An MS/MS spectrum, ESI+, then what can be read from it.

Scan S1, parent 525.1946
216.0882 5.61 C10H10N5O+, 300.1094 10.82 C14H14N5O3+, 361.1259 8.16 C15H17N6O5+, 375.1415 7.50, 393.1520 100.00 C16H21N6O6+
[M+H]+ of C21H28N6O10; best candidate, uncertain: COC(=O)NC(C(=O)OC)C(O)Cc1c(C)nc2n(C)c3c(ncn3C3OC(CO)C(O)C3O)c(=O)n12. A better scan would help confirm this. (p = 0.53). Collision energy 20.
Structure candidates for C21H28N6O10 [M+H]+, most likely first: COC(=O)NC(C(=O)OC)C(O)Cc1c(C)nc2n(C)c3c(ncn3C3OC(CO)C(O)C3O)c(=O)n12 53% | something else 47%

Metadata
Organism listed for the study: Homo sapiens
Title: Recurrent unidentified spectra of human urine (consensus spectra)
